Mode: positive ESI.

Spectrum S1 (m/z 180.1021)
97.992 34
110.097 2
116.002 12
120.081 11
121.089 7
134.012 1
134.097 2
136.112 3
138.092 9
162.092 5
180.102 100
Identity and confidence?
Tentative composition C10H14NO2+. Retention 295 s.

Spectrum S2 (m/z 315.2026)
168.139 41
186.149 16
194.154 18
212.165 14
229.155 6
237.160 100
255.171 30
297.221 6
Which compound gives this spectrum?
Fragments with one fitting formula: 168.139 C10H18NO+. Tentative formulas, best first: C14H27N4O4+ 0.39. Retention 299 s.

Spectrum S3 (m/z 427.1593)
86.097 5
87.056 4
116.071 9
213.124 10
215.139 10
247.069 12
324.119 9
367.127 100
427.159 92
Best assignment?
Fragments with one fitting formula: 116.071 C5H10NO2+, 86.097 C5H12N+. Retention 310 s.

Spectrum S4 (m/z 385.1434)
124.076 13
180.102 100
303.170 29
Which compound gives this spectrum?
Tentative formulas, best first: C17H25N2O6S+ 0.64. If right, neutral C17H24N2O6S, [M+H]+. Assuming C17H25N2O6S+: fragment formulas: 303.170 C17H23N2O3+, 180.102 C10H14NO2+, 124.076 C7H10NO+. Retention 284 s.

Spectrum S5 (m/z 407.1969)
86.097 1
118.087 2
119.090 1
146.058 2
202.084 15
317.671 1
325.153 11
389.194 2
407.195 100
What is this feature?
Fragments with one fitting formula: 118.087 C5H12NO2+, 86.097 C5H12N+. Retention 289 s.

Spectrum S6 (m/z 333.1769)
218.115 11 = C11H17NNaO2+
236.126 73 = C11H19NNaO3+ loss of C5H7NO
269.190 4
333.178 100 = C16H26N2NaO4+ precursor
Annotation?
Tentative composition C16H26N2NaO4+. Retention 308 s.

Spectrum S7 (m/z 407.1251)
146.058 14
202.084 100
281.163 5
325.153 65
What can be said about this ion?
Tentative formulas, best first: C17H24N2NaO6S+ 0.37. Retention 285 s.

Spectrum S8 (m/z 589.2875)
116.071 10 = C5H10NO2+
218.118 60 = C13H16NO2+
227.103 26 = C10H15N2O4+
246.113 100 = C14H16NO3+
345.181 24 = C19H25N2O4+
Best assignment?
Tentative composition C29H41N4O9+. Retention 295 s.

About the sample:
Sample origin: Mus musculus
Instrument: Q Exactive
Material: feces
Extract: methanol-water (4:1)
Treatment: iron-deficient diet
Time: day 75
Health: healthy
Method: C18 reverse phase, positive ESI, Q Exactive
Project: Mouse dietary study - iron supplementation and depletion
